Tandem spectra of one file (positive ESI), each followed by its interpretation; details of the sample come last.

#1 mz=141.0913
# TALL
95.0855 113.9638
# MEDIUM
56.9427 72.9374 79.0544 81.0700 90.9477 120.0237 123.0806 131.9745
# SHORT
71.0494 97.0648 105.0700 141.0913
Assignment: Neutral losses: H2O to 123.0806, CH2O2 to 95.0855, C2H4O2 to 81.0700. Composition C8H13O2+; not identified further. Some main peaks are unassigned, so the spectrum may be mixed. RT 148 s.

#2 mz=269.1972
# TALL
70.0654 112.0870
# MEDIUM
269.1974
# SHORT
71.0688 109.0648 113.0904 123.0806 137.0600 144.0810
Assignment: Best ion formula, uncertain: C13H25N4O2+. Confidence 0.71. RT 148 s.

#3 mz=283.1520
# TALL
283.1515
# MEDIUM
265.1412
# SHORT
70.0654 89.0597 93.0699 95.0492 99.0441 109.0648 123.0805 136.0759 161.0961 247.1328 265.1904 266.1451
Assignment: Neutral losses: H2O to 265.1412. Small ions: 136.0759 C8H10NO+, 109.0648 C7H9O+, 99.0441 C5H7O2+, 95.0492 C6H7O+, 93.0699 C7H9+, 89.0597 C4H9O2+, 70.0654 C4H8N+. RT 149 s.

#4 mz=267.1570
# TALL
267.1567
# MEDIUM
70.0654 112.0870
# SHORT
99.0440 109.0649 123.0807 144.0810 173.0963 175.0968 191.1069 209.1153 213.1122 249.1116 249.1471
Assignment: Neutral losses: H2O to 249.1471. Small ions: 144.0810 C10H10N+, 112.0870 C5H10N3+, 99.0440 C5H7O2+, 70.0654 C4H8N+. RT 149 s.

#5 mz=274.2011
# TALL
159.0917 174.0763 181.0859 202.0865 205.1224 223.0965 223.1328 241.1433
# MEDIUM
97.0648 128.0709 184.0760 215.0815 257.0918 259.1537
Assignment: Small ions: 174.0763 C7H12NO4+, 159.0917 C10H11N2+, 128.0709 C6H10NO2+, 97.0648 C6H9O+. RT 150 s.

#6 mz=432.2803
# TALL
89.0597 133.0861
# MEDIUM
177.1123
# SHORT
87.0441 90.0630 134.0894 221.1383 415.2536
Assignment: [M+NH4]+ of C18H38O10, probably Nonaethylene glycol, OCCOCCOCCOCCOCCOCCOCCOCCOCCO. Class: Organooxygen compounds. Confidence 0.88. RT 151 s.
Structure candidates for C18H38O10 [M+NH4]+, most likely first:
Nonaethylene glycol, OCCOCCOCCOCCOCCOCCOCCOCCOCCO: 0.88
something else: 0.12

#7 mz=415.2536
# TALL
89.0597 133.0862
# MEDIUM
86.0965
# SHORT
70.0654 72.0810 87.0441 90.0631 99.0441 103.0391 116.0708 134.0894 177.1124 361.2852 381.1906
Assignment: Small ions: 133.0862 C6H13O3+, 103.0391 C4H7O3+, 99.0441 C5H7O2+, 89.0597 C4H9O2+, 87.0441 C4H7O2+, 86.0965 C5H12N+, 72.0810 C4H10N+, 70.0654 C4H8N+. RT 151 s.

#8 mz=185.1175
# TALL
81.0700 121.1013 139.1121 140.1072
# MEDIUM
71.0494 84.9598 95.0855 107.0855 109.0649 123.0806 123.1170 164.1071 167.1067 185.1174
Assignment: Neutral losses: H2O to 167.1067, CH2O2 to 139.1121, CH2O2 + H2O to 121.1013. Likely formula C10H16O3 ([M+H]+, ion C10H17O3+). Confidence 0.84. RT 151 s.

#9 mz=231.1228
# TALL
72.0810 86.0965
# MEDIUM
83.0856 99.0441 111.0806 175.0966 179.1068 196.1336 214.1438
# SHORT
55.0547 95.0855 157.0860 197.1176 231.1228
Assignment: Small ions: 157.0860 C8H13O3+, 111.0806 C7H11O+, 99.0441 C5H7O2+, 95.0855 C7H11+, 86.0965 C5H12N+, 83.0856 C6H11+, 72.0810 C4H10N+, 55.0547 C4H7+. RT 152 s.

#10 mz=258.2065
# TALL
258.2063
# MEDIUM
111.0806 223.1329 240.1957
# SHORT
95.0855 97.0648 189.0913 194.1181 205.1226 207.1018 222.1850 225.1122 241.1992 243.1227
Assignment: Neutral losses: H2O to 240.1957, 2 H2O to 222.1850. Likely formula C14H27NO3 ([M+H]+, ion C14H28NO3+). Confidence 0.89. RT 152 s.

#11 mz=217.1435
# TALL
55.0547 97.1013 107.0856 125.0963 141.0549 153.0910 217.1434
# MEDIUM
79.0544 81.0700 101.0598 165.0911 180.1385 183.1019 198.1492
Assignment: Tentatively the lipid MG 8:1 (C11H20O4, [M+H]+). Confidence 0.53. RT 152 s.

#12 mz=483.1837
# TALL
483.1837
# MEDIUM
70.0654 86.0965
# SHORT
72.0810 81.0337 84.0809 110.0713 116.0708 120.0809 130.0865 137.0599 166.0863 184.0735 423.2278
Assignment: Small ions: 137.0599 C8H9O2+, 130.0865 C6H12NO2+, 120.0809 C8H10N+, 116.0708 C5H10NO2+, 86.0965 C5H12N+, 84.0809 C5H10N+, 72.0810 C4H10N+, 70.0654 C4H8N+. Formula candidates: C19H27N6O9+ (score 0.10, explains 83%). RT 153 s.

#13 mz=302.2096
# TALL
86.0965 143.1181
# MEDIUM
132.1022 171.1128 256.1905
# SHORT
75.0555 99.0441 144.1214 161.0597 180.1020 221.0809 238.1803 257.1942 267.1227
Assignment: Best ion formula, uncertain: C14H28N3O4+. Confidence 0.69. RT 154 s.

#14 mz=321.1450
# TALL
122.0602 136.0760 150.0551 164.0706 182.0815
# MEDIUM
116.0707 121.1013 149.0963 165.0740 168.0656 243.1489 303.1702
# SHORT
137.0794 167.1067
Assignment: Best ion formula, uncertain: C16H21N2O5+. This spectrum alone may not be enough to confirm it. Confidence 0.60. RT 154 s.

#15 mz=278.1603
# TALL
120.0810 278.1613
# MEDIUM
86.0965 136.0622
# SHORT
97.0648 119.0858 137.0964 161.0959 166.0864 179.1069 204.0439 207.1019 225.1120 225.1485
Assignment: Best ion formula, uncertain: C12H24NO6+. Another ion of the same compound would help confirm this. Confidence 0.67. RT 154 s.

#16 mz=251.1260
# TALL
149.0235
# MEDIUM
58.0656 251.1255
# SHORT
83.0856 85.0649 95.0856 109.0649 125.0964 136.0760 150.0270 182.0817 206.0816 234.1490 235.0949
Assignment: Best ion formula, uncertain: C12H20NaO4+. This scan alone may not settle the call. Some main peaks are unassigned, so the spectrum may be mixed. RT 155 s.

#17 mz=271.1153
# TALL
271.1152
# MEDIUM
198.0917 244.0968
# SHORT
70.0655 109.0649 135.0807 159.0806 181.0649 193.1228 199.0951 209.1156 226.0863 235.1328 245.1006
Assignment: Composition C11H20NaO6+; not identified further. Another ion of the same compound would help confirm this. RT 155 s.

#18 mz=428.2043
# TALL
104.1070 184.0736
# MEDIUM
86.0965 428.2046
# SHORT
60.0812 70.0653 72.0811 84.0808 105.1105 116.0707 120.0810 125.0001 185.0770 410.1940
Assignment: Likely the lipid LPC 9:1;O2 (C17H34NO9P, [M+H]+). Confidence 0.77. RT 155 s.

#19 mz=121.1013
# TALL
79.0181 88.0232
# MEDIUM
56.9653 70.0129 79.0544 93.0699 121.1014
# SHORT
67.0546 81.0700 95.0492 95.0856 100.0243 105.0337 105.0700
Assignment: Neutral losses: C2H4 to 93.0699, C3H6 to 79.0544. Composition C9H13+; not identified further. This scan alone may not settle the call. Some main peaks are unassigned, so the spectrum may be mixed. RT 156 s.

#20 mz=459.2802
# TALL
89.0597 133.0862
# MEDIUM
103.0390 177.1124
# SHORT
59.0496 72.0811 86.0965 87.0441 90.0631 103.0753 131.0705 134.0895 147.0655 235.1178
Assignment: [M+H]+ of C20H42O11, probably decaethylene glycol, OCCOCCOCCOCCOCCOCCOCCOCCOCCOCCO. Class: Organooxygen compounds. Confidence 0.79. RT 156 s.
Structure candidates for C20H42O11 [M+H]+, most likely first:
decaethylene glycol, OCCOCCOCCOCCOCCOCCOCCOCCOCCOCCO: 0.79
something else: 0.21

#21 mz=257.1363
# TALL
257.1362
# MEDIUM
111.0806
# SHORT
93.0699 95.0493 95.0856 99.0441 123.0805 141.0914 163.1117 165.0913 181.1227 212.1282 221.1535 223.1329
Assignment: Best ion formula, uncertain: C11H22NaO5+. Another ion of the same compound would help confirm this. Confidence 0.86. RT 157 s.

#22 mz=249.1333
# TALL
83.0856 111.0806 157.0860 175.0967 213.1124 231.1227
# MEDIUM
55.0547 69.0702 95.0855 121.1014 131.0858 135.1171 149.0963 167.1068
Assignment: Neutral losses: H2O to 231.1227, 2 H2O to 213.1124, C6H12O6 to 69.0702. Tentatively the lipid MG 8:1;O2 (C11H20O6, [M+H]+). Confidence 0.56. RT 158 s.

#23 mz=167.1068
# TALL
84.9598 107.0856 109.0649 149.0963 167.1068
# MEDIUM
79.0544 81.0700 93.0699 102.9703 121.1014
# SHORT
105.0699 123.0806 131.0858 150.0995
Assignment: Neutral losses: H2O to 149.0963, CH2O2 to 121.1014, C2H4O2 to 107.0856. Composition C10H15O2+; not identified further. Confidence 1.00. RT 158 s.

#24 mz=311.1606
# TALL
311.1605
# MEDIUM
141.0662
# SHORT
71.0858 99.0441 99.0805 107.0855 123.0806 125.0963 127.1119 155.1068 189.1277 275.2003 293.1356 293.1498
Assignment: Neutral losses: H2O to 293.1498. Likely formula C15H22N2O5 ([M+H]+, ion C15H23N2O5+). This scan alone may not settle the call. Confidence 0.71. RT 158 s.

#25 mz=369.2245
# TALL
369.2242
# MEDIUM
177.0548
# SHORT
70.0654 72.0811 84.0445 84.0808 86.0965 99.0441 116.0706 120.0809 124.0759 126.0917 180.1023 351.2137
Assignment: Neutral losses: H2O to 351.2137. Small ions: 126.0917 C7H12NO+, 124.0759 C7H10NO+, 116.0706 C5H10NO2+, 99.0441 C5H7O2+, 86.0965 C5H12N+, 84.0808 C5H10N+, 72.0811 C4H10N+, 70.0654 C4H8N+. RT 159 s.

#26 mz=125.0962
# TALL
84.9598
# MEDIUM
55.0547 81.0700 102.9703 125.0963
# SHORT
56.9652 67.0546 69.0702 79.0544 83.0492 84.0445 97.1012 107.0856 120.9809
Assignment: Likely formula C8H12O ([M+H]+, ion C8H13O+). Some main peaks are unassigned, so the spectrum may be mixed. RT 162 s.

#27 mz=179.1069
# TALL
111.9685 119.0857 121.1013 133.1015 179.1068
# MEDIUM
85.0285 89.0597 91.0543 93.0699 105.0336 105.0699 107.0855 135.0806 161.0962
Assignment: Neutral losses: H2O to 161.0962, CH2O2 to 133.1015, C2H4O2 to 119.0857. Likely formula C11H14O2 ([M+H]+, ion C11H15O2+). Confidence 0.80. RT 163 s.

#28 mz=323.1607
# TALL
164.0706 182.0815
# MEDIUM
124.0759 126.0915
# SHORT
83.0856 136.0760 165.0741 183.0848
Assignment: Best ion formula, uncertain: C16H23N2O5+. Confidence 0.51. RT 163 s.

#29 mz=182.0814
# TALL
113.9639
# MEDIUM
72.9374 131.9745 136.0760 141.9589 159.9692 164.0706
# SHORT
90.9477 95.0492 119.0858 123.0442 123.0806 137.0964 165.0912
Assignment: Neutral losses: H2O to 164.0706, CH2O2 to 136.0760. Best ion formula, uncertain: C9H12NO3+. Some main peaks are unassigned, so the spectrum may be mixed. RT 163 s.

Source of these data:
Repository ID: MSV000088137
